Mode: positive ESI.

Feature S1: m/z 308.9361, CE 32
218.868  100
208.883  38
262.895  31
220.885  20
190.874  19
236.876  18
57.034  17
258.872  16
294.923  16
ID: Reads as inorganic or metal-containing ion. Estimated probability 0.80. The spectrum may be mixed. Elutes at 5.2 min.

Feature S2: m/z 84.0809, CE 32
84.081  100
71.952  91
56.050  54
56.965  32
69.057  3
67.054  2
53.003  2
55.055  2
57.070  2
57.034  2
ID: Ion formula C5H10N+; adduct and structure open. The spectrum may be mixed. Elutes at 5.0 min.

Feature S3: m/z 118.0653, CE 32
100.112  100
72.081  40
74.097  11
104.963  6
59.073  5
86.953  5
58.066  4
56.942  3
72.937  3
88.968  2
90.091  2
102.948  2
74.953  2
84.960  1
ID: Ion formula C8H8N+; adduct and structure open. The spectrum may be mixed. Elutes at 4.8 min.

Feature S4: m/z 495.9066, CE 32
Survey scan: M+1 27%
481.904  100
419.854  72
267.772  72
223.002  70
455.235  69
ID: Reads as inorganic or metal-containing ion. Estimated probability 0.65. Elutes at 5.1 min.

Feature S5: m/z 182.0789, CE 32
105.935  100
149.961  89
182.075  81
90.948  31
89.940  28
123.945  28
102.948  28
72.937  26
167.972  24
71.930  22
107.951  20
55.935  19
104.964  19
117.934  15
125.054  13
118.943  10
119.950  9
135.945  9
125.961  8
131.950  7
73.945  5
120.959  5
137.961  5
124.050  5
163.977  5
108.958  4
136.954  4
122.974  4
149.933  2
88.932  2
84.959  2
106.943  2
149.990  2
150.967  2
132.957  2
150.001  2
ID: Reads as inorganic or metal-containing ion. Estimated probability 0.80. The spectrum may be mixed. Elutes at 5.1 min.

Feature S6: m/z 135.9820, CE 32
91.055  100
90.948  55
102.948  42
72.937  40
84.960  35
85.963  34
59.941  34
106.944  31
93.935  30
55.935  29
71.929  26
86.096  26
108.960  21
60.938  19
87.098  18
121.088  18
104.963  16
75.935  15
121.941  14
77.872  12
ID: Reads as inorganic or metal-containing ion. Estimated probability 0.80. The spectrum may be mixed. Elutes at 4.9 min.

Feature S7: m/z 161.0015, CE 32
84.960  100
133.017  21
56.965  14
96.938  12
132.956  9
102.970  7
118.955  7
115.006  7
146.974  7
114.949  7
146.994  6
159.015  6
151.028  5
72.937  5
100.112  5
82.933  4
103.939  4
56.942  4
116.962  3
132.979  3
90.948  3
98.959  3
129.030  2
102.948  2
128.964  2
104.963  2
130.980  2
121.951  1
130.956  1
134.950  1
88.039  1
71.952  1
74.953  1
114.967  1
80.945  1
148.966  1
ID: Reads as inorganic or metal-containing ion. Estimated probability 0.80. The spectrum may be mixed. Elutes at 5.2 min.

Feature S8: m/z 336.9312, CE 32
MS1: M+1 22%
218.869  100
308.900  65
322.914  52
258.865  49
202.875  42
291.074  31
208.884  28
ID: Reads as inorganic or metal-containing ion. Estimated probability 0.80. Elutes at 5.2 min.

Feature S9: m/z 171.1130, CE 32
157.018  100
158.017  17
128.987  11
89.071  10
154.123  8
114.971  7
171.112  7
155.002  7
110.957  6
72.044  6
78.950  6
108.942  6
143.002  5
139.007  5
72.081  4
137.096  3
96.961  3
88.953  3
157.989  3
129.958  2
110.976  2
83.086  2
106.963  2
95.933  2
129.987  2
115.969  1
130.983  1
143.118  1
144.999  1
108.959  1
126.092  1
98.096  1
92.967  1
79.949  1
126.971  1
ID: Best ion formula, uncertain: C8H15N2O2+. The call may need more than this one scan. Some main peaks are unassigned, so the spectrum may be mixed. The spectrum may be mixed. Elutes at 4.9 min.

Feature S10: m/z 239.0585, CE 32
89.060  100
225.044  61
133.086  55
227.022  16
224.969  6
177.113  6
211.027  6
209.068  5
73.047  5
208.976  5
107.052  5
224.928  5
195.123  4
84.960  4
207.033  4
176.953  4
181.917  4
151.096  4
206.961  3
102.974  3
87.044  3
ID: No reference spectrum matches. No confident formula. Small ions: 133.086 C6H13O3+, 89.060 C4H9O2+. The spectrum may be mixed. Elutes at 5.2 min.

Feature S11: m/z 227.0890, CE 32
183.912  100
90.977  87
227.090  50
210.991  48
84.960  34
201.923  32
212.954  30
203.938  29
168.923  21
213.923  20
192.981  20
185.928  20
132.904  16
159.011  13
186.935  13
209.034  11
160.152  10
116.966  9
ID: Reads as inorganic or metal-containing ion. Estimated probability 0.80. The spectrum may be mixed. Elutes at 4.8 min.

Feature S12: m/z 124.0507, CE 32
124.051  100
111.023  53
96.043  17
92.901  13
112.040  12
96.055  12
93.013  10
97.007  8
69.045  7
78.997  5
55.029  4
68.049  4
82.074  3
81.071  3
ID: Ion formula C5H6N3O+; adduct and structure open. May be an in-source fragment. The spectrum may be mixed. Elutes at 4.9 min.

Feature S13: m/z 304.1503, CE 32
86.097  100 (C5H12N+)
132.103  80 (C6H14NO2+)
240.136  70
218.869  55
173.055  51 (C6H9N2O4+)
145.061  40 (C5H9N2O3+)
127.050  31 (C5H7N2O2+)
143.120  30
202.873  28
102.970  27
189.125  25 (C11H15N3+•)
98.953  23
100.943  21
112.915  20
ID: C12H22N3O6+; most likely C12H21N3O6 as [M+H]+. No structure assigned. A better scan would help confirm this. Estimated probability 0.92. Elutes at 4.7 min.
Ranked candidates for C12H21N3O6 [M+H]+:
  Asp-Gly-Ile, CCC(C)C(NC(=O)CNC(=O)C(N)CC(=O)O)C(=O)O (0.06)
  Asp-Gly-Leu, CC(C)CC(NC(=O)CNC(=O)C(N)CC(=O)O)C(=O)O (0.05)
  Gly-Asp-Ile, CCC(C)C(NC(=O)C(CC(=O)O)NC(=O)CN)C(=O)O (0.03)
  something else (0.86)

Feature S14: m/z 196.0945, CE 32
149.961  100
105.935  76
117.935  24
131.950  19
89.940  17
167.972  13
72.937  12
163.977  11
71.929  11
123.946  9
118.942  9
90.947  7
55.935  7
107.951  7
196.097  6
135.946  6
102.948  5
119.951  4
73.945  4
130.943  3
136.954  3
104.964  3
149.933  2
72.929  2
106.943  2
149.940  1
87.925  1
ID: Reads as inorganic or metal-containing ion. Estimated probability 0.80. The spectrum may be mixed. Elutes at 4.9 min.

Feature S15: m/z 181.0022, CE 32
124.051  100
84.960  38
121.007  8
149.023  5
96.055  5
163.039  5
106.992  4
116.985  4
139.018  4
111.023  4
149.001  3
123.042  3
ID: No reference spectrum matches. No confident formula. The spectrum may be mixed. Elutes at 5.1 min.

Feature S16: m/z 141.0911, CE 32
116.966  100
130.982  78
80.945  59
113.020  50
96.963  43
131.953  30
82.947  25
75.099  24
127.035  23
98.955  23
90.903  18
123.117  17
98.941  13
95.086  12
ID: Ion formula C8H13O2+; adduct and structure open. This ion alone may not settle the call. Some main peaks are unassigned, so the spectrum may be mixed. The spectrum may be mixed. Elutes at 4.9 min.

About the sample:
Sample origin: Homo sapiens
Mass spectrometer: Thermo Q Exactive HF-X Orbitrap
Preparation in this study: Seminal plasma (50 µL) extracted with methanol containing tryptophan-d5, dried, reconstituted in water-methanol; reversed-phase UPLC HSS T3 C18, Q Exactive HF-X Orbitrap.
Run type: standard
Material: NIST SRM 1950 blood plasma
Sample: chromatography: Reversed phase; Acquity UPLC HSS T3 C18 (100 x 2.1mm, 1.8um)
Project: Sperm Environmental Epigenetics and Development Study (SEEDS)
